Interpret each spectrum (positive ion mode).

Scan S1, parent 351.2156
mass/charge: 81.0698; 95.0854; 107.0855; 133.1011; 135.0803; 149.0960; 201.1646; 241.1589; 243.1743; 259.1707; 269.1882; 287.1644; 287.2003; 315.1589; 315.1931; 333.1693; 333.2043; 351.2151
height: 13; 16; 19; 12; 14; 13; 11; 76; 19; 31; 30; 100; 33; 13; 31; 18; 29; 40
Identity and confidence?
Likely formula C20H30O5 ([M+H]+, ion C20H31O5+). (p = 0.89). It comes off at 9.6 min.
Peaks:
- 81.0698: C6H9+
- 95.0854: C7H11+
- 107.0855: C8H11+
- 133.1011: C10H13+
- 135.0803: C9H11O+
- 149.0960: C10H13O+
- 241.1589: C17H21O+
- 243.1743: C17H23O+
- 287.1644: C18H23O3+
- 287.2003: C19H27O2+
- 333.2043: C20H29O4+
- 351.2151: precursor

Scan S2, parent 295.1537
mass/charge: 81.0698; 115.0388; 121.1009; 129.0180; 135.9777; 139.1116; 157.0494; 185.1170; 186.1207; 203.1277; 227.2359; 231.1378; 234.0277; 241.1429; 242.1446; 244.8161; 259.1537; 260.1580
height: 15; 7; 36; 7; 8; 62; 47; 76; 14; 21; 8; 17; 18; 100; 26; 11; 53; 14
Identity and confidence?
Tentative composition C16H23O5+. (p = 0.85). It comes off at 9.5 min.
Candidates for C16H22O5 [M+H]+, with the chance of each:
- 0.18 10-(4-hydroxyphenoxy)-10-oxodecanoic acid, O=C(O)CCCCCCCCC(=O)Oc1ccc(O)cc1
- 0.04 10-(3-hydroxyphenoxy)-10-oxodecanoic acid, O=C(O)CCCCCCCCC(=O)Oc1cccc(O)c1
- 0.03 10-(2-hydroxyphenoxy)-10-oxodecanoic acid, O=C(O)CCCCCCCCC(=O)Oc1ccccc1O
- 0.75 something else
Peaks:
- 81.0698: C6H9+
- 115.0388: C5H7O3+
- 121.1009: C9H13+
- 129.0180: C5H5O4+
- 139.1116: C9H15O+
- 157.0494: C7H9O4+
- 185.1170: C10H17O3+
- 203.1277: C10H19O4+
- 231.1378: C15H19O2+
- 241.1429: C13H21O4+

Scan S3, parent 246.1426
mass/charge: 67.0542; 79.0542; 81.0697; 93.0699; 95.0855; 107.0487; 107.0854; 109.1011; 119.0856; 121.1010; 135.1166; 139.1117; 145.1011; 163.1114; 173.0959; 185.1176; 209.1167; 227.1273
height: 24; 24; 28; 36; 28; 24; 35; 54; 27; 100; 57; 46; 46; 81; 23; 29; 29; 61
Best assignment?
No annotation. It comes off at 9.4 min.

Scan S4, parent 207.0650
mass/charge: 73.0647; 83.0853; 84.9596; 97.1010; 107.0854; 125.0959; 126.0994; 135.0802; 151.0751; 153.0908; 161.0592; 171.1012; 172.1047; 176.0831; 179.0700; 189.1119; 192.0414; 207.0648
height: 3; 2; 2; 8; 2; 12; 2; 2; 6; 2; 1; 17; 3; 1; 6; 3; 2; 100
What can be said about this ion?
Tentative composition C11H11O4+. It comes off at 9.5 min.

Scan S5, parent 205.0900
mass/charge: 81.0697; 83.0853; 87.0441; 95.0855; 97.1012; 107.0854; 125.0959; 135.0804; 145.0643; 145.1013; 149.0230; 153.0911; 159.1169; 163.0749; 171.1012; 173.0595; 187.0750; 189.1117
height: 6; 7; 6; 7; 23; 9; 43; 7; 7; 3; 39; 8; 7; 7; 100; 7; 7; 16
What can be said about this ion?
Losses from the precursor: H2S to 171.1012. By mass alone: 171.1012 C9H15O3+, 125.0959 C8H13O+, 97.1012 C7H13+, 95.0855 C7H11+, 87.0441 C4H7O2+, 83.0853 C6H11+, 81.0697 C6H9+. It comes off at 9.5 min.

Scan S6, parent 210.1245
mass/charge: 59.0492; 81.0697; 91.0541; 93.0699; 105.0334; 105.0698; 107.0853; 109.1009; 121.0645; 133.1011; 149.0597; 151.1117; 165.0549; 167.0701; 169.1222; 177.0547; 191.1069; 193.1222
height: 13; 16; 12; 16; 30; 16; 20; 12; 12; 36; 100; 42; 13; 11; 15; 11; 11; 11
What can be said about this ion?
By mass alone: 169.1222 C10H17O2+, 151.1117 C10H15O+, 133.1011 C10H13+, 121.0645 C8H9O+, 109.1009 C8H13+, 107.0853 C8H11+, 105.0698 C8H9+, 93.0699 C7H9+, 91.0541 C7H7+, 81.0697 C6H9+, 59.0492 C3H7O+. Candidate ion formulas, none certain: C8H21NO3P+ (score 0.18, explains 92%). It comes off at 9.5 min.

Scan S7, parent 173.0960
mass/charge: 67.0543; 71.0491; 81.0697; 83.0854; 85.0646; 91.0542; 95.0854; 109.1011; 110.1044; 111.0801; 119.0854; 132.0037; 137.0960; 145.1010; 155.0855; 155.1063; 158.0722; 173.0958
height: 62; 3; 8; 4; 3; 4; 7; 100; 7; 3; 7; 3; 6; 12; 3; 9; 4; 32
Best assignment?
Composition C12H13O+; not identified further. It comes off at 9.6 min.

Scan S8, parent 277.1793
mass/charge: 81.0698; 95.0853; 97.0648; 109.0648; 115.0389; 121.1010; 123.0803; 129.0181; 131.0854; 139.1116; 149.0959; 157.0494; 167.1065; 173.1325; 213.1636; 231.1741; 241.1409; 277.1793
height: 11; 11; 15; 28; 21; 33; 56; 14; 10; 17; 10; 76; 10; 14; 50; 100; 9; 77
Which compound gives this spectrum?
[M+H]+ of C17H24O3; best candidate, uncertain: 13-Keto-8(14)-Podocarpen-18-oic acid, CC1(C(=O)O)CCCC2(C)C3CCC(=O)C=C3CCC12. (p = 0.58). It comes off at 9.6 min.
Candidates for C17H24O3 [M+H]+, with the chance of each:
- 0.58 13-Keto-8(14)-Podocarpen-18-oic acid, CC1(C(=O)O)CCCC2(C)C3CCC(=O)C=C3CCC12
- 0.04 CC1(C(=O)O)CCC2C(CCC3=CC(=O)CCC32C)C1
- 0.03 CC(C)=C1CC(C)(C(=O)O)C23CCCC12CC(=O)CC3
- 0.35 something else
Peaks:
- 81.0698: C6H9+
- 95.0853: C7H11+
- 97.0648: C6H9O+
- 109.0648: C7H9O+
- 115.0389: C5H7O3+
- 121.1010: C9H13+
- 123.0803: C8H11O+
- 131.0854: C10H11+
- 139.1116: C9H15O+
- 149.0959: C10H13O+
- 167.1065: C10H15O2+
- 173.1325: C13H17+
- 213.1636: C16H21+
- 231.1741: C16H23O+
- 277.1793: precursor

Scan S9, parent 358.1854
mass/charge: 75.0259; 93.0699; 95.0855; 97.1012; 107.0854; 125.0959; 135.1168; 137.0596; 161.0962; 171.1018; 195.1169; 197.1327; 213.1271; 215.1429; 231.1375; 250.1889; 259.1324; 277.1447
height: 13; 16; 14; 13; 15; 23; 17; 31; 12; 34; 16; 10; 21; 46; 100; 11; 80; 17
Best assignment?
Tentative composition C17H28NO7+. (p = 0.84). It comes off at 9.4 min.
Peaks:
- 93.0699: C7H9+
- 95.0855: C7H11+
- 97.1012: C7H13+
- 107.0854: C8H11+
- 125.0959: C8H13O+
- 135.1168: C10H15+
- 137.0596: C8H9O2+
- 161.0962: C11H13O+
- 171.1018: C9H15O3+
- 195.1169: C15H15+
- 197.1327: C15H17+
- 213.1271: C15H17O+
- 215.1429: C15H19O+
- 231.1375: C15H19O2+
- 259.1324: C16H19O3+

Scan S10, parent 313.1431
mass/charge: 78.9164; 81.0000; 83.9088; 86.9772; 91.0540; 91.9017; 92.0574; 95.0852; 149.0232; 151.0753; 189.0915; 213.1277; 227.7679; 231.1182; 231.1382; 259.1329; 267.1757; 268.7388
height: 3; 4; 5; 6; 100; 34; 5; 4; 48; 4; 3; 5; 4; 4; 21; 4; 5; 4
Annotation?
Likely Benzyl butyl phthalate, CCCCOC(=O)c1ccccc1C(=O)OCc1ccccc1 or a close isomer (C19H20O4, [M+H]+). Likely class: Benzene and substituted derivatives. (p = 0.84). It comes off at 9.6 min.
Candidates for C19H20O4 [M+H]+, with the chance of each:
- 0.27 Benzyl butyl phthalate, CCCCOC(=O)c1ccccc1C(=O)OCc1ccccc1
- 0.03 1-O-benzyl 2-O-(2-methylpropyl) benzene-1,2-dicarboxylate, CC(C)COC(=O)c1ccccc1C(=O)OCc1ccccc1
- 0.70 something else
Peaks:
- 91.0540: C7H7+
- 149.0232: C8H5O3+
- 151.0753: C9H11O2+
- 213.1277: C15H17O+
- 231.1382: C15H19O2+

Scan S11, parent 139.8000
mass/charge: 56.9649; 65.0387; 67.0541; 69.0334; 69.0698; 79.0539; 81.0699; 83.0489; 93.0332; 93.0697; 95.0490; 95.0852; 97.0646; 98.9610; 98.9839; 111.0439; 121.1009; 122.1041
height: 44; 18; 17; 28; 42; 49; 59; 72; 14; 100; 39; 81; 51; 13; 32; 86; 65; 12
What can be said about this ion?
No annotation. It comes off at 9.6 min.

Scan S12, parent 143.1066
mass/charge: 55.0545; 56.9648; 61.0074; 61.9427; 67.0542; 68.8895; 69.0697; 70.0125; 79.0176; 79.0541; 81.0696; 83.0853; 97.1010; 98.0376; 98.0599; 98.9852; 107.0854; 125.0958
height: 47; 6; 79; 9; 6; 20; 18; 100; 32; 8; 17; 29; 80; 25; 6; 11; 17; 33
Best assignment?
Likely formula C8H14O2 ([M+H]+, ion C8H15O2+). It comes off at 9.5 min.

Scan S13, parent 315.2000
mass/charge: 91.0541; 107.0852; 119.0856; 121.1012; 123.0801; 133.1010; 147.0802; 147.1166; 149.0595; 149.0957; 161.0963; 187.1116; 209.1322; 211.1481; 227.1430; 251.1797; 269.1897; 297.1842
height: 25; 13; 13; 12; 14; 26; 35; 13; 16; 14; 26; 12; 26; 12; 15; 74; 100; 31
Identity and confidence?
By mass alone: 123.0801 C8H11O+, 121.1012 C9H13+, 107.0852 C8H11+, 91.0541 C7H7+. It comes off at 9.6 min.

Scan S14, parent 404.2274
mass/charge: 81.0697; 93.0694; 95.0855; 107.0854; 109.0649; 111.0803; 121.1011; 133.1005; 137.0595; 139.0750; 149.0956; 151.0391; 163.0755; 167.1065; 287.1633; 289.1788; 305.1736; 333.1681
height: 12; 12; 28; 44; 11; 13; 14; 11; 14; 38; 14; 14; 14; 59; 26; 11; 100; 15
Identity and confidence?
Tentative composition C19H34NO8+. (p = 0.84). It comes off at 9.4 min.
Peaks:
- 81.0697: C6H9+
- 93.0694: C7H9+
- 95.0855: C7H11+
- 107.0854: C8H11+
- 109.0649: C7H9O+
- 111.0803: C7H11O+
- 121.1011: C9H13+
- 133.1005: C10H13+
- 137.0595: C8H9O2+
- 139.0750: C8H11O2+
- 149.0956: C10H13O+
- 151.0391: C8H7O3+
- 163.0755: C10H11O2+
- 167.1065: C10H15O2+
- 287.1633: C18H23O3+
- 289.1788: C18H25O3+
- 305.1736: C18H25O4+
- 333.1681: C19H25O5+

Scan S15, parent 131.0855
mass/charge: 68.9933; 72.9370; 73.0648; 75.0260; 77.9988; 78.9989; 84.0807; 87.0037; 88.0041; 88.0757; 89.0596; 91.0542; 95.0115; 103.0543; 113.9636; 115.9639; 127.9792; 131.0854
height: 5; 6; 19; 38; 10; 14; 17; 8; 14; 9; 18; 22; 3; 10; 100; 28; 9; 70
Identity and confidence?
Losses from the precursor: C2H4 to 103.0543. By mass alone: 103.0543 C8H7+, 91.0542 C7H7+. It comes off at 9.4 min.

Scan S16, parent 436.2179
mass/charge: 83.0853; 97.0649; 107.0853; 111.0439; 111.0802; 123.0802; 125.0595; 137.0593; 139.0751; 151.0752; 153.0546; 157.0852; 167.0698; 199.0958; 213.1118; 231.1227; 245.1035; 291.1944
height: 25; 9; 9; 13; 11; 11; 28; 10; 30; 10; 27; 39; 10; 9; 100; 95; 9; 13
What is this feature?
Candidate ion formulas, none certain: C19H34NO10+ (score 0.84, explains 97%); C20H38NO5S2+ (score 0.13, explains 100%). The first would be C19H30O10 as [M+NH4]+. Under C19H34NO10+: main product ions: 291.1944 C18H27O3+, 231.1227 C11H19O5+, 213.1118 C11H17O4+, 199.0958 C10H15O4+, 167.0698 C9H11O3+, 157.0852 C8H13O3+, 153.0546 C8H9O3+, 151.0752 C9H11O2+, 139.0751 C8H11O2+, 137.0593 C8H9O2+, 125.0595 C7H9O2+, 123.0802 C8H11O+, 111.0802 C7H11O+, 111.0439 C6H7O2+, 107.0853 C8H11+, 97.0649 C6H9O+, 83.0853 C6H11+. It comes off at 9.5 min.

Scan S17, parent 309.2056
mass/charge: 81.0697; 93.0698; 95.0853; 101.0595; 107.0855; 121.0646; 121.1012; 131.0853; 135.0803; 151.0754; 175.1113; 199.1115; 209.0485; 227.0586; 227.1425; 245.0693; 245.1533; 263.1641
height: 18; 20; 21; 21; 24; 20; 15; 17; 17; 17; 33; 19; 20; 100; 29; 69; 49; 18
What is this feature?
Tentative composition C18H29O4+. (p = 0.82). It comes off at 9.4 min.
Peaks:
- 81.0697: C6H9+
- 93.0698: C7H9+
- 95.0853: C7H11+
- 101.0595: C5H9O2+
- 107.0855: C8H11+
- 121.0646: C8H9O+
- 121.1012: C9H13+
- 131.0853: C10H11+
- 135.0803: C9H11O+
- 151.0754: C9H11O2+
- 175.1113: C12H15O+
- 227.1425: C16H19O+
- 245.1533: C16H21O2+
- 263.1641: C16H23O3+

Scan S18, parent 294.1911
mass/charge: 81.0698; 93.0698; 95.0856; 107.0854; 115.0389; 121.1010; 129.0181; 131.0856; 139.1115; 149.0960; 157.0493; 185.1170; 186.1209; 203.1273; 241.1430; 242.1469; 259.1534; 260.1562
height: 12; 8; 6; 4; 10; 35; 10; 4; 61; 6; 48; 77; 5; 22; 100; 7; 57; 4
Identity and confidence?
Probably MG 10:1;O2, C13H24O6, as [M+NH4]+. (p = 0.74). It comes off at 9.5 min.
Peaks:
- 81.0698: C6H9+
- 93.0698: C7H9+
- 95.0856: C7H11+
- 115.0389: C5H7O3+
- 121.1010: C9H13+
- 129.0181: C5H5O4+
- 131.0856: C10H11+
- 139.1115: C9H15O+
- 149.0960: C10H13O+
- 157.0493: C7H9O4+
- 185.1170: C10H17O3+
- 203.1273: C10H19O4+
- 241.1430: C13H21O4+
- 259.1534: C13H23O5+

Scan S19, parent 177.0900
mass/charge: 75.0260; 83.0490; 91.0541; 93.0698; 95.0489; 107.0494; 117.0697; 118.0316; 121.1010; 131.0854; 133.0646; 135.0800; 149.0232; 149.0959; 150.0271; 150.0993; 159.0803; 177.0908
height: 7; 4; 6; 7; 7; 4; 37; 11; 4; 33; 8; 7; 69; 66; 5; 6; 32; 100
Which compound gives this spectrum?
Likely formula C11H12O2 ([M+H]+, ion C11H13O2+). (p = 0.80). It comes off at 9.5 min.
Peaks:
- 83.0490: C5H7O+
- 91.0541: C7H7+
- 93.0698: C7H9+
- 95.0489: C6H7O+
- 107.0494: C7H7O+
- 117.0697: C9H9+
- 121.1010: C9H13+
- 131.0854: C10H11+
- 133.0646: C9H9O+
- 135.0800: C9H11O+
- 149.0959: C10H13O+
- 159.0803: C11H11O+
- 177.0908: precursor

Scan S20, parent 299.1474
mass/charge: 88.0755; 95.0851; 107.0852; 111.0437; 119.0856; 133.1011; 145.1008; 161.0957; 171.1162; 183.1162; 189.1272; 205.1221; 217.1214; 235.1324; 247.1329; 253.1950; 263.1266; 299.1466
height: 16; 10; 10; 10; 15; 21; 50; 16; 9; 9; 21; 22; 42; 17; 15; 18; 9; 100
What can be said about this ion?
Tentatively the lipid MG 10:1;O2 (C13H24O6, [M+Na]+). This ion alone may not settle the call. (p = 0.60). It comes off at 9.5 min.
Peaks:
- 95.0851: C7H11+
- 107.0852: C8H11+
- 111.0437: C6H7O2+
- 119.0856: C9H11+
- 133.1011: C10H13+
- 145.1008: C11H13+
- 161.0957: C11H13O+
- 205.1221: C13H17O2+
- 299.1466: precursor

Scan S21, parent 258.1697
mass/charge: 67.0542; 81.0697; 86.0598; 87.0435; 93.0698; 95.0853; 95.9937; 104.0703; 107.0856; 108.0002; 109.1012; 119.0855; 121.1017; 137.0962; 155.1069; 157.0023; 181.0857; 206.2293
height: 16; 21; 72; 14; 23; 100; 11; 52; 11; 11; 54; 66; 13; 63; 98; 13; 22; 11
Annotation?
Likely formula C13H23NO4 ([M+H]+, ion C13H24NO4+). (p = 0.82). It comes off at 9.6 min.
Peaks:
- 67.0542: C5H7+
- 81.0697: C6H9+
- 86.0598: C4H8NO+
- 87.0435: C4H7O2+
- 93.0698: C7H9+
- 95.0853: C7H11+
- 104.0703: C4H10NO2+
- 107.0856: C8H11+
- 109.1012: C8H13+
- 119.0855: C9H11+
- 121.1017: C9H13+
- 137.0962: C9H13O+
- 155.1069: C9H15O2+
- 181.0857: C10H13O3+

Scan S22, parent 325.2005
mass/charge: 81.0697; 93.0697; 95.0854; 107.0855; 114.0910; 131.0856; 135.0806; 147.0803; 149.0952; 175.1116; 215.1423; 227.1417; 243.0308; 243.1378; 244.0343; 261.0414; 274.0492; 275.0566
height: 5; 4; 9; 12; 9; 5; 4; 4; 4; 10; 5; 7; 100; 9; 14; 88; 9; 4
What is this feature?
Tentative composition C18H29O5+. Some main peaks are unassigned, so the spectrum may be mixed. It comes off at 9.5 min.

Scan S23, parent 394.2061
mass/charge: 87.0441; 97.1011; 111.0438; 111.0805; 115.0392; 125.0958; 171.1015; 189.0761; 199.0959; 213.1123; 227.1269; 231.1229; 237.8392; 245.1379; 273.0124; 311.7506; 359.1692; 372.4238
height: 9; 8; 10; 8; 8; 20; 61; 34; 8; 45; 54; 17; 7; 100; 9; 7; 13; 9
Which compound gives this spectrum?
Losses from the precursor: H2O + NH3 to 359.1692. Candidate ion formulas, none certain: C17H32NO9+ (score 0.74, explains 83%). The first would be C17H28O9 as [M+NH4]+. Under C17H32NO9+: fragment formulas: 359.1692 C17H27O8+, 245.1379 C12H21O5+, 231.1229 C11H19O5+, 227.1269 C12H19O4+, 213.1123 C11H17O4+, 199.0959 C10H15O4+, 189.0761 C8H13O5+, 171.1015 C9H15O3+, 125.0958 C8H13O+, 115.0392 C5H7O3+, 111.0805 C7H11O+, 111.0438 C6H7O2+, 97.1011 C7H13+, 87.0441 C4H7O2+. It comes off at 9.6 min.

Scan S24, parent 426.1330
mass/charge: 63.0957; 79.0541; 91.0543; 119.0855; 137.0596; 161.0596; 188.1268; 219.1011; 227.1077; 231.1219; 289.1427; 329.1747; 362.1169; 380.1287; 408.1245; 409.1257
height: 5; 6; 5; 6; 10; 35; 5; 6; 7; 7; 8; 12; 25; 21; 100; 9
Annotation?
Losses from the precursor: CH2O2 to 380.1287, CH2O2 + H2O to 362.1169. By mass alone: 119.0855 C9H11+, 91.0543 C7H7+, 79.0541 C6H7+. Candidate ion formulas, none certain: C21H25NNaO5S+ (score 0.25, explains 87%). It comes off at 9.4 min.

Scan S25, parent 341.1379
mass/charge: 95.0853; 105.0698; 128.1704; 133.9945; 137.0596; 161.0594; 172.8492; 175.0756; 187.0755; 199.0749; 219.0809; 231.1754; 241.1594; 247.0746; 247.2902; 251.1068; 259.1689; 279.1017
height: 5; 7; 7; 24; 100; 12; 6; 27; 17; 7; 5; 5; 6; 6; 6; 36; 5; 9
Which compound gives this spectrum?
Tentatively pinoresinol, COc1cc(C2OCC3C(c4ccc(O)c(OC)c4)OCC23)ccc1O or a related isomer (C20H22O6, [M+H-H2O]+). (p = 0.51). It comes off at 9.6 min.
Candidates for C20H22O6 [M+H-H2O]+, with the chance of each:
- 0.17 pinoresinol, COc1cc(C2OCC3C(c4ccc(O)c(OC)c4)OCC23)ccc1O
- 0.09 Dehydrodiconiferyl alcohol, COc1cc(C2Oc3c(OC)cc(C=CCO)cc3C2CO)ccc1O
- 0.74 something else
Peaks:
- 95.0853: C7H11+
- 105.0698: C8H9+
- 137.0596: C8H9O2+
- 161.0594: C10H9O2+
- 175.0756: C11H11O2+
- 187.0755: C12H11O2+
- 199.0749: C13H11O2+
- 219.0809: C16H11O+
- 241.1594: C17H21O+
- 247.0746: C17H11O2+
- 251.1068: C17H15O2+
- 279.1017: C18H15O3+

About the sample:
Organisms in the study include: Bacteria, Fungi
Acquired on: Q Exactive Plus
Study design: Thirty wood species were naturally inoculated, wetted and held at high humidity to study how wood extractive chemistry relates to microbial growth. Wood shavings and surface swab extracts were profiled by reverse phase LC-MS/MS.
Run details: material: wood shavings extract; extract: 50% methanol soak; method: reverse phase LC-MS/MS, Q Exactive Plus
Dataset: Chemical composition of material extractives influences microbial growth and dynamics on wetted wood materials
